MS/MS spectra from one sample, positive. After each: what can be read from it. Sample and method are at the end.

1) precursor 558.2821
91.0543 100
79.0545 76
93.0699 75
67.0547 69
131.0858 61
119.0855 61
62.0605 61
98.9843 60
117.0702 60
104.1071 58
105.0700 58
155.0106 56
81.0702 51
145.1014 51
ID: Tentative formulas, best first: C27H45NO9P+ (100% of fragment height). Top candidate: [M+H]+ of C27H44NO9P. If C27H45NO9P+: peaks explained: 155.0106 C3H8O5P+, 145.1014 C11H13+, 131.0858 C10H11+, 119.0855 C9H11+, 117.0702 C9H9+, 105.0700 C8H9+, 104.1071 C5H14NO+, 98.9843 H4O4P+, 93.0699 C7H9+, 91.0543 C7H7+, 81.0702 C6H9+, 79.0545 C6H7+, 67.0547 C5H7+, 62.0605 C2H8NO+. tR 291 s.

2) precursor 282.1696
162.1279 100 C11H16N+
79.0545 16 C6H7+
133.0887 13
106.0653 13 C7H8N+
93.0700 9 C7H9+
84.0810 9 C5H10N+
145.1011 9 C11H13+
135.1168 9 C10H15+
163.1311 6
120.0809 5 C8H10N+
107.0856 5 C8H11+
231.8997 4
92.0497 4
117.0700 4
ID: C15H24NO4+; most likely C15H23NO4 as [M+H]+. No structure assigned. Likely class: Carboxylic acids and derivatives. Confidence 0.86. tR 292 s.

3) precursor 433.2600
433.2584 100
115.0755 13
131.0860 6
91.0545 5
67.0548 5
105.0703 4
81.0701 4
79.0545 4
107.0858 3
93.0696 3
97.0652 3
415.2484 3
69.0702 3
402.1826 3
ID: Precursor loses H2O to 415.2484. Low-mass fragments fit 131.0860 C10H11+, 115.0755 C6H11O2+, 107.0858 C8H11+, 105.0703 C8H9+, 97.0652 C6H9O+, 93.0696 C7H9+, 91.0545 C7H7+, 81.0701 C6H9+, 79.0545 C6H7+, 69.0702 C5H9+, 67.0548 C5H7+. Possible markers: 91.0545 (benzyl or tropylium). Tentative formulas, best first: C26H33N4O2+ (83% of fragment height). tR 293 s.

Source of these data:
Sample origin: Mus musculus
MS platform: Q Exactive
Preparation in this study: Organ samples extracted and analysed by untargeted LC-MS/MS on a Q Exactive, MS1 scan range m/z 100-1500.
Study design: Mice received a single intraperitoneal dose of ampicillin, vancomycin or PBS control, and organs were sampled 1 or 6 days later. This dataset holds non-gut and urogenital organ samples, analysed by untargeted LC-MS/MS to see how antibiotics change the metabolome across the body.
Sex: female
Material: heart
Data set: ABX 3D Mouse Plates 22-28
Tags: 3DMouse
MassIVE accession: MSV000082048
